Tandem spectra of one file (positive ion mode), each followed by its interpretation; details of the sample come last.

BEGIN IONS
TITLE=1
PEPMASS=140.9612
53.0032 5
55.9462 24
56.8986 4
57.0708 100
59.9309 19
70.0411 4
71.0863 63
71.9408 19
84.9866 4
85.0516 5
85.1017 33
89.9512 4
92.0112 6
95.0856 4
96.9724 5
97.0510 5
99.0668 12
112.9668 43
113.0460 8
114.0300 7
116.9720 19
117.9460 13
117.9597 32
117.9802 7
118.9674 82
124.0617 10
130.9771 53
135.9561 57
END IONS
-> Likely inorganic or metal-containing ion. Confidence 0.80. RT 1.5 min.

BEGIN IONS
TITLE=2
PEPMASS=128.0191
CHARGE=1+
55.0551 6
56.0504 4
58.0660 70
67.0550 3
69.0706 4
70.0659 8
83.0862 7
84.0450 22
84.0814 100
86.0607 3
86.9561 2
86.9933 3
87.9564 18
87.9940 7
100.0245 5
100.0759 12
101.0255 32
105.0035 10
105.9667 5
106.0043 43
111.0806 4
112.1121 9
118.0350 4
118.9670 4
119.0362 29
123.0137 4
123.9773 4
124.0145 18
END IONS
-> Likely magnesium adduct ion: MgC3H6NO3+. A better scan would help confirm this. Confidence 0.71. RT 1.6 min.

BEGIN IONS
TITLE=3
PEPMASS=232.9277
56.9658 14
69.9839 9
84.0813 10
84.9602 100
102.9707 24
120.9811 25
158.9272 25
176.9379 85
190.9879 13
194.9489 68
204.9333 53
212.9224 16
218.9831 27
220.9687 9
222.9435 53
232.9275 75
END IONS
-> Likely inorganic or metal-containing ion. Confidence 0.80. RT 1.6 min.

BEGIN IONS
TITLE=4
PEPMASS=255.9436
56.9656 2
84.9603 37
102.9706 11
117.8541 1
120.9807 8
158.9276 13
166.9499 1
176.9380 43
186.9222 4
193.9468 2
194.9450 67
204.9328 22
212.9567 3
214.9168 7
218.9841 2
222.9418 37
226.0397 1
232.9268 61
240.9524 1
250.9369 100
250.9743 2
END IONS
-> Likely inorganic or metal-containing ion. Confidence 0.80. RT 1.6 min.

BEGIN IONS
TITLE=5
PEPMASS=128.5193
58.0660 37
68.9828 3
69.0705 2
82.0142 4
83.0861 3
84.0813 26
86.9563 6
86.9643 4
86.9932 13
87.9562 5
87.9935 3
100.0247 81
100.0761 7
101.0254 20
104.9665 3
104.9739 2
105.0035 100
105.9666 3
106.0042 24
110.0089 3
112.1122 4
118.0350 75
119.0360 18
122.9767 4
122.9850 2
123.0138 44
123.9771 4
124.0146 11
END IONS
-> No annotation. RT 1.6 min.

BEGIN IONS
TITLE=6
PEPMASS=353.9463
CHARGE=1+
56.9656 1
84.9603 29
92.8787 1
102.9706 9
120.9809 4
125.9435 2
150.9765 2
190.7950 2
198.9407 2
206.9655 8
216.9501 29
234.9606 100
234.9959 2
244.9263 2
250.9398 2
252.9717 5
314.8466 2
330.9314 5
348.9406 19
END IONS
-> Likely inorganic or metal-containing ion. Confidence 0.80. RT 1.6 min.

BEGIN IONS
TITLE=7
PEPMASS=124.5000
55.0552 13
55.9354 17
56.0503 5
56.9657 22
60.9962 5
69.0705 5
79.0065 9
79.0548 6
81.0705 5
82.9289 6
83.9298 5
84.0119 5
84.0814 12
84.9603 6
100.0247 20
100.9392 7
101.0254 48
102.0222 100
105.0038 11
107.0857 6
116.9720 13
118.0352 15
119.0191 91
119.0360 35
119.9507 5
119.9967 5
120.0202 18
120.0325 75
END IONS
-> Unknown. RT 1.6 min.

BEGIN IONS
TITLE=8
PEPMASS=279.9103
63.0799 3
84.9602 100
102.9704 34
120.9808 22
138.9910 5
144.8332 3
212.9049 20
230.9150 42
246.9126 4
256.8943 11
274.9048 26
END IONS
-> Likely inorganic or metal-containing ion. Confidence 0.80. RT 1.6 min.

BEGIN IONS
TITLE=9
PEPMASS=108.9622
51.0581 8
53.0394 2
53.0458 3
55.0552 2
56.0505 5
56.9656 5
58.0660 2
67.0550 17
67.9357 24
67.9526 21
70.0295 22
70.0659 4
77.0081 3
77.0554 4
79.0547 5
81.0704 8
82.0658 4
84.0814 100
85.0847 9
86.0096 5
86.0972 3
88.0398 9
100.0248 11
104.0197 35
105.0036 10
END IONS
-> No confident match or formula. RT 1.6 min.

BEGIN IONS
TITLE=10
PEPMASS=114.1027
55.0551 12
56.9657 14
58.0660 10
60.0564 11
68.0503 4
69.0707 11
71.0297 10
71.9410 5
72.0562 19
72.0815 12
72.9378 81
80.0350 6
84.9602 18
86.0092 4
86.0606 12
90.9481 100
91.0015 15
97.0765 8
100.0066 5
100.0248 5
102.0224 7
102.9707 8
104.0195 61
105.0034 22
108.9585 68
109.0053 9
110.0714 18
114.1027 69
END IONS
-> Best ion formula, uncertain: C5H12N3+. This spectrum alone may not be enough to confirm it. Much of the strong signal is not assigned to this ion. RT 1.6 min.

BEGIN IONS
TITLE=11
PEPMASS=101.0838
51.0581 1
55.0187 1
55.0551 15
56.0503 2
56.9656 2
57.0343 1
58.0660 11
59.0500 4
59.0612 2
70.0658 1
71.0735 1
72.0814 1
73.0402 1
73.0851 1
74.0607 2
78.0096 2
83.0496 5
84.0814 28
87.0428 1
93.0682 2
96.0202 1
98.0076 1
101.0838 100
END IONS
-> Fragments with one fitting formula: 84.0814 C5H10N+, 74.0607 C3H8NO+. RT 1.7 min.

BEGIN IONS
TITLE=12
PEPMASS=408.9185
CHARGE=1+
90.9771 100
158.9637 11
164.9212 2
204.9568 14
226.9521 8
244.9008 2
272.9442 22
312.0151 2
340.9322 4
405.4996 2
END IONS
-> Likely inorganic or metal-containing ion. Confidence 0.80. RT 1.7 min.

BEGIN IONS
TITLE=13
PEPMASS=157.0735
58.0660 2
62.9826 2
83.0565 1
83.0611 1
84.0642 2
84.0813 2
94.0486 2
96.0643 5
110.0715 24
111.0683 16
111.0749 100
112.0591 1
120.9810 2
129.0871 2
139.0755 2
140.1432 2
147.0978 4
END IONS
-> Neutral losses: CH2O2 to 111.0683. Fragments with one fitting formula: 110.0715 C5H8N3+. RT 1.7 min.

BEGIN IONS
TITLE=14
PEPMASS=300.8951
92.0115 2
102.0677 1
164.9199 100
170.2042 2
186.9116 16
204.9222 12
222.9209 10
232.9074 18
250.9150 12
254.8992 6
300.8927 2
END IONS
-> Likely inorganic or metal-containing ion. Confidence 0.80. RT 1.7 min.

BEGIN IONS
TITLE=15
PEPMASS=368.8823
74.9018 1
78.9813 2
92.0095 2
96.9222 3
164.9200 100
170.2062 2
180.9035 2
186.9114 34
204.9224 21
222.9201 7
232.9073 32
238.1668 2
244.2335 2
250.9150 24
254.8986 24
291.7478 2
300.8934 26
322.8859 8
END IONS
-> Likely inorganic or metal-containing ion. Confidence 0.80. RT 1.7 min.

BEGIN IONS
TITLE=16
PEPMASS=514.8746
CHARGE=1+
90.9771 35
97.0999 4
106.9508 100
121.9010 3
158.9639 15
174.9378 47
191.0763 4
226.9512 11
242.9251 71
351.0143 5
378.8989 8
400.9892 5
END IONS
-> Likely inorganic or metal-containing ion. Confidence 0.80. RT 1.7 min.

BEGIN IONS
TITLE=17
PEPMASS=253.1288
70.0658 6 C4H8N+
84.0812 4 C5H10N+
110.0714 100 C5H8N3+
112.0658 3
116.0706 8 C5H10NO2+
122.8809 2
138.0659 3
155.1660 3
156.0764 15 C6H10N3O2+
170.2067 4
209.9743 3
235.1180 46
253.1282 17 C11H17N4O3+ (precursor)
END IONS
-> Tentatively Histidylproline, NC(Cc1c[nH]cn1)C(=O)N1CCCC1C(=O)O or a related isomer (C11H16N4O3, [M+H]+). Class: Carboxylic acids and derivatives. Confidence 0.54. RT 1.7 min.
Candidates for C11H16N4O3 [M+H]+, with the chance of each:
- Histidylproline, NC(Cc1c[nH]cn1)C(=O)N1CCCC1C(=O)O (0.54)
- Pro-His, O=C(O)C(Cc1cnc[nH]1)NC(=O)C1CCCN1 (0.03)
- other (0.43)

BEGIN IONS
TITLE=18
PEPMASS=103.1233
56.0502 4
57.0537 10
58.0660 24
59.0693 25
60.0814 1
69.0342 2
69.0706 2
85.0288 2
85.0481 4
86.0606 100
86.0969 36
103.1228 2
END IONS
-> Neutral losses: NH3 to 86.0969, C2H7N to 58.0660. Fragments with one fitting formula: 86.0969 C5H12N+. RT 1.7 min.

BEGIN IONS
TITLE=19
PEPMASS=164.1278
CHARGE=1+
58.0660 4 C3H8N+
62.9825 4
88.0761 1 C4H10NO+
102.0916 11 C5H12NO+
118.0861 1 C5H12NO2+
120.0033 5
120.1019 15 C5H14NO2+
164.1278 100 C7H18NO3+ (precursor)
END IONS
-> [M]+ of C7H18NO3, probably tris(2-hydroxyethyl)-methylazanium, C[N+](CCO)(CCO)CCO. Class: Organonitrogen compounds. Confidence 0.73. RT 1.8 min.
Candidates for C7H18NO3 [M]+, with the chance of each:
- tris(2-hydroxyethyl)-methylazanium, C[N+](CCO)(CCO)CCO (0.73)
- other (0.27)

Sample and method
Mass spectrometer: Q Exactive
This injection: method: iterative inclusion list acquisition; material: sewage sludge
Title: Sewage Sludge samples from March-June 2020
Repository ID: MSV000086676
